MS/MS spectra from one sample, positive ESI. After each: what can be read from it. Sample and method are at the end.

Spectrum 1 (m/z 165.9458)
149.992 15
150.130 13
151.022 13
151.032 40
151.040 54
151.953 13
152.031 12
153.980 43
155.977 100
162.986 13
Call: Likely inorganic or metal-containing ion. A better scan would help confirm this. tR 51 s.

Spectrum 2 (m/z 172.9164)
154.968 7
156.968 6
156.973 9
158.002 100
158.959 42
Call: Likely inorganic or metal-containing ion. tR 51 s.

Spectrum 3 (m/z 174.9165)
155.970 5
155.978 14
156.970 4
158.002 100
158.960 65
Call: Likely inorganic or metal-containing ion. A better scan would help confirm this. tR 51 s.

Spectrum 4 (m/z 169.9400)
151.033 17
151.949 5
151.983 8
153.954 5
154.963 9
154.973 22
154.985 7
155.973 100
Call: Likely inorganic or metal-containing ion. tR 52 s.

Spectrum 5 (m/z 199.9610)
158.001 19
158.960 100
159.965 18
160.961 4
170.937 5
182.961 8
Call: Likely inorganic or metal-containing ion. tR 52 s.

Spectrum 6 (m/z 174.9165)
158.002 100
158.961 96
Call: Likely inorganic or metal-containing ion. A better scan would help confirm this. tR 53 s.

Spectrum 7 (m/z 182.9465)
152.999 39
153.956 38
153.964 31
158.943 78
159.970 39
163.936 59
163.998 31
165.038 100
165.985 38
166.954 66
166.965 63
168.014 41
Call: Likely inorganic or metal-containing ion. tR 54 s.

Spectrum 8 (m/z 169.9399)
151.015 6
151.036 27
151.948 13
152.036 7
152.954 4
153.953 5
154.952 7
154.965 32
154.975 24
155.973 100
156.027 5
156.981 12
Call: Likely inorganic or metal-containing ion. tR 54 s.

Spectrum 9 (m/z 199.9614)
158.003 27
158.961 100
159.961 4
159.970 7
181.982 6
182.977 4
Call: Likely inorganic or metal-containing ion. tR 55 s.

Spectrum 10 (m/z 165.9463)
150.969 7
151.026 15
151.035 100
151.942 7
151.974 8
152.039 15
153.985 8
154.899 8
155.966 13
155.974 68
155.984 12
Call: Likely inorganic or metal-containing ion. A better scan would help confirm this. tR 55 s.

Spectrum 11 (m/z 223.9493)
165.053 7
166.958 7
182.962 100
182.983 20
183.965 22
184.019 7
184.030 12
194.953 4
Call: Likely inorganic or metal-containing ion. tR 55 s.

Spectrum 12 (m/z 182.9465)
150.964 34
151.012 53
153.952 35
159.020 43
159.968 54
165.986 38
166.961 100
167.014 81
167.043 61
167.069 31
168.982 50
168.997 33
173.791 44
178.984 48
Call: Likely inorganic or metal-containing ion. A better scan would help confirm this. tR 56 s.

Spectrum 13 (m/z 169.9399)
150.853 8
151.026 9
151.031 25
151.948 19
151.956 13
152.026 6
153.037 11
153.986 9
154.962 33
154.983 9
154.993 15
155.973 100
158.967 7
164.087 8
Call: Likely inorganic or metal-containing ion. tR 56 s.

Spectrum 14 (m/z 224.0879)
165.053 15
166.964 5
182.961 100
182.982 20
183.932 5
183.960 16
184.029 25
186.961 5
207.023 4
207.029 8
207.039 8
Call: Likely inorganic or metal-containing ion. A better scan would help confirm this. tR 56 s.

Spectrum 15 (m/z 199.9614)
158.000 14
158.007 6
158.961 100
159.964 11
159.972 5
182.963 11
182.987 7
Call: Likely inorganic or metal-containing ion. tR 57 s.

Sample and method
Method: UPLC-QTOF DDA MS/MS, 1 uL injection
Run type: blank
Project: Zostera 171106 CDWpeak 150-1200mz
MassIVE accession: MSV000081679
